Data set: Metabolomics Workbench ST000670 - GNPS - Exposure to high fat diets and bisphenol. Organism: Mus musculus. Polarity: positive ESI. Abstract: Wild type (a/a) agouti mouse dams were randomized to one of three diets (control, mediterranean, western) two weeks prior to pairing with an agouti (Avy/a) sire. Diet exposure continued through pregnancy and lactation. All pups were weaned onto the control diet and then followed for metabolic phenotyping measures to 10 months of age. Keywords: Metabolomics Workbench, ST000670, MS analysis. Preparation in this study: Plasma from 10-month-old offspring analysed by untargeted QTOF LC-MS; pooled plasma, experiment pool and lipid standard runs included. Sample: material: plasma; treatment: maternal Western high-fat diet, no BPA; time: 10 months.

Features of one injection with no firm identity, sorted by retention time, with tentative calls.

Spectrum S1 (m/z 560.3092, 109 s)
560.3101,100% C26H52KNO7P+ precursor;
485.2622,70%;
544.3366,31%;
501.2352,17% C23H43KO7P+ loss of C3H9N;
339.2883,9% C21H39O3+;
104.1070,5% C5H14NO+
Likely the lipid LPC 18:1 (C26H52NO7P, [M+K]+). A better scan would help confirm this.

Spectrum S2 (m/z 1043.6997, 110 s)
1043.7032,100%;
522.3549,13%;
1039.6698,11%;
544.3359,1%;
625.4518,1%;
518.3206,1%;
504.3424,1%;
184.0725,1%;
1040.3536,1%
The ion is C52H105N2O14P2+. This ion alone may not settle the call.

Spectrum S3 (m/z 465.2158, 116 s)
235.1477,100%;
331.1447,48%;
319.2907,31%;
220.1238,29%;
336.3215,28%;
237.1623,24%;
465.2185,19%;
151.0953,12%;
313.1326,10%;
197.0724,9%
Not annotated.

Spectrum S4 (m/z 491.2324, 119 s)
435.1685,100% C19H33O7P2+ loss of C4H8;
482.3591,58%;
229.0019,39% C5H11O6P2+;
183.0408,16%;
482.4032,11%;
491.2319,10% C23H41O7P2+ precursor;
165.0304,10% C5H10O4P+;
283.1736,8%;
379.1076,8% C15H25O7P2+;
184.0719,5%
Ion formula probably C23H41O7P2+.

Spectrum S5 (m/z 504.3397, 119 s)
504.3400,100% C24H52NNaO6P+ precursor;
445.2684,47% C21H43NaO6P+ loss of C3H9N;
435.1687,24%;
229.0025,7%;
104.1070,3% C5H14NO+;
491.2302,2%;
183.0411,2%;
482.3607,2%
C24H52NNaO6P+; most likely C24H52NO6P as [M+Na]+. No structure assigned.

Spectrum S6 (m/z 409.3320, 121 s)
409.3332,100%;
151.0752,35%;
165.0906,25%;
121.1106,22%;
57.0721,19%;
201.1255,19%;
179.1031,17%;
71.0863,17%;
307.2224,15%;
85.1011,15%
Ion formula probably C25H45O4+. A better scan would help confirm this.

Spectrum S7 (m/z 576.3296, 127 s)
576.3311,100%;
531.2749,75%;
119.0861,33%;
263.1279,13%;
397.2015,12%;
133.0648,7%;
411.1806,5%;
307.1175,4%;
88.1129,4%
Low-mass fragments fit 119.0861 C9H11+, 88.1129 C5H14N+.

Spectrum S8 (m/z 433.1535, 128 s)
433.1537,100% C26H26O4P+ precursor;
377.0906,26% C22H18O4P+ loss of C4H8;
374.3042,15%;
321.0279,12%;
335.1763,7% C26H23+ loss of H3PO4;
279.1126,6% C15H20O3P+;
223.0512,5% C11H12O3P+;
147.1166,5% C11H15+;
271.2037,4%;
244.9967,4%
Ion formula probably C26H26O4P+. May be an in-source fragment.

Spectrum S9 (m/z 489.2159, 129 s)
377.0906,100% C15H23O7P2+;
489.2163,69% C23H39O7P2+ precursor;
433.1523,56% C19H31O7P2+ loss of C4H8;
482.4056,39%;
321.0280,39% C11H15O7P2+;
283.1747,22%;
147.0194,15% C5H8O3P+;
465.3774,9%;
165.0302,6% C5H10O4P+
Ion formula probably C23H39O7P2+. This ion alone may not settle the call.

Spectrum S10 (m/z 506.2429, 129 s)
377.0916,100% C15H23O7P2+;
489.2160,92% C23H39O7P2+ loss of NH3;
433.1540,60% C19H31O7P2+ loss of C4H11N;
321.0288,35% C11H15O7P2+;
506.2415,17% C23H42NO7P2+ precursor;
147.0201,8% C5H8O3P+
C23H42NO7P2+; most likely C23H38O7P2 as [M+NH4]+. No structure assigned.
Candidates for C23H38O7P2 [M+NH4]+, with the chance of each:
- CC(C)(C)c1cc(C(C)(C)C)c(OP2OCC3(CO2)COP(=O)(O)OC3)c(C(C)(C)C)c1 (in silico): 0.18
- other: 0.82

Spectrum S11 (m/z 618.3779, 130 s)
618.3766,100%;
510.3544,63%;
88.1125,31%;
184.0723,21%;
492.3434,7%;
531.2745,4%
Candidate ion formulas, none certain: C38H52NO6+, score 0.15. Low-mass fragments fit 88.1125 C5H14N+.

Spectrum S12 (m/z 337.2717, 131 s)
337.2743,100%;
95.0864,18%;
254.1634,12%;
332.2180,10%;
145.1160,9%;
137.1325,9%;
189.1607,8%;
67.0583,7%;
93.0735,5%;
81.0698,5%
Ion formula probably C21H37O3+. A better scan would help confirm this.

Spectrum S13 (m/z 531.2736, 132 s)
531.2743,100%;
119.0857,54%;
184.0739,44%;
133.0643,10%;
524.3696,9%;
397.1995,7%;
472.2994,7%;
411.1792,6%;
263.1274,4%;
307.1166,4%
Candidate ion formulas, none certain: C26H44O9P+, score 0.20. Low-mass fragments fit 119.0857 C9H11+.

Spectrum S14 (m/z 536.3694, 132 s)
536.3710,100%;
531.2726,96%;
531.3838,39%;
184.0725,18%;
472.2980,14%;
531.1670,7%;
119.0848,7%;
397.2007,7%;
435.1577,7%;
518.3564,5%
The ion is C27H55NO7P+. Some main peaks are unassigned, so the spectrum may be mixed.

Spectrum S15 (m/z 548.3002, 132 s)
531.2740,100% C33H39O6+ loss of NH3;
119.0860,48% C9H11+;
263.1286,18% C15H19O4+;
397.2018,18% C24H29O5+;
133.0649,12% C9H9O+;
411.1808,10% C24H27O6+;
307.1182,6% C16H19O6+;
489.2874,6%;
548.3026,5% C33H42NO6+ precursor
C33H42NO6+; most likely C33H38O6 as [M+NH4]+. No structure assigned.
